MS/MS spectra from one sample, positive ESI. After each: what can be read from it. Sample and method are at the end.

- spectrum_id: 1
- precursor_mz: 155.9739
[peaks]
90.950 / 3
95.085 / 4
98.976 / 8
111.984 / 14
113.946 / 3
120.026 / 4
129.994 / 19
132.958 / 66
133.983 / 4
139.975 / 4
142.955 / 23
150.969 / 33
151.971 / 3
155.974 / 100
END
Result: Likely inorganic or metal-containing ion. Confidence 0.80. Elutes at 1.0 min.

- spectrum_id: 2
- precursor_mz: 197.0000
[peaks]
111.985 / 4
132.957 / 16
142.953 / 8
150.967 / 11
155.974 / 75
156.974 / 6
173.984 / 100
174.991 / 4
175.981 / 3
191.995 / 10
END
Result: Likely inorganic or metal-containing ion. Confidence 0.80. Elutes at 1.0 min.

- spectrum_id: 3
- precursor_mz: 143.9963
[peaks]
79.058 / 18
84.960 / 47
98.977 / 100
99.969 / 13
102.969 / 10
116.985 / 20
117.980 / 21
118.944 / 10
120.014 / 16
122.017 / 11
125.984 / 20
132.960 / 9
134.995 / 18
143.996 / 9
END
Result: Likely inorganic or metal-containing ion. Confidence 0.65. Elutes at 1.1 min.

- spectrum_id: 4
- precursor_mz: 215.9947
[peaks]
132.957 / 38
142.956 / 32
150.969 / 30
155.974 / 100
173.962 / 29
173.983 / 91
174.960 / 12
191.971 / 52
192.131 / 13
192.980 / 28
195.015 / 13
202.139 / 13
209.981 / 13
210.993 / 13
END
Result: Likely inorganic or metal-containing ion. Confidence 0.80. Elutes at 1.2 min.

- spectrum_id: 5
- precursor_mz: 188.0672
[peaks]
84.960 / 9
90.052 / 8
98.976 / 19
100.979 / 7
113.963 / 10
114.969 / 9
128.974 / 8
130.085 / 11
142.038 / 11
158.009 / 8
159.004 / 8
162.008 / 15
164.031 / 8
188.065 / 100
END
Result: Ion formula probably C6H10N3O4+. A better scan would help confirm this. Elutes at 1.2 min.

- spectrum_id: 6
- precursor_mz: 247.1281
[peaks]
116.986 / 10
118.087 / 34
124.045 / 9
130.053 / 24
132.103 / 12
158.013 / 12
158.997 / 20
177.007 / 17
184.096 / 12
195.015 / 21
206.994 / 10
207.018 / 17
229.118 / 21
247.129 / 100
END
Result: The ion is C10H19N2O5+. A better scan would help confirm this. Elutes at 1.2 min.

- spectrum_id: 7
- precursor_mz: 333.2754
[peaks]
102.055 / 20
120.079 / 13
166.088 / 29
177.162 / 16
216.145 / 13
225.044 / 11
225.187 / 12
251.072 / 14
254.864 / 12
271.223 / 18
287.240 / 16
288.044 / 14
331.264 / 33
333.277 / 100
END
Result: The ion is C20H38NaO2+. Another ion of the same compound would help confirm this. Much of the strong signal is not assigned to this ion. Elutes at 1.3 min.

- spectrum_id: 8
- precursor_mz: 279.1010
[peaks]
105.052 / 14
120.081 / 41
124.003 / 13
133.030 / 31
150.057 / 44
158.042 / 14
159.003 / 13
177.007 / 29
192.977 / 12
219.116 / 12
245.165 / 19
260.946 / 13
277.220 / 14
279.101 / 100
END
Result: The ion is C10H19N2O5S+. A better scan would help confirm this. Elutes at 1.3 min.

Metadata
Organism: Mus musculus
Mass spectrometer: maXis
Preparation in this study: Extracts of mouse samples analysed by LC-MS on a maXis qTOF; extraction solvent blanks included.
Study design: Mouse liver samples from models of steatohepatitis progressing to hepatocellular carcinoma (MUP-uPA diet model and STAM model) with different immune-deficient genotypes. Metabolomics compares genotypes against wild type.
Genotype: wild type
Model: MUP-uPA
Dataset: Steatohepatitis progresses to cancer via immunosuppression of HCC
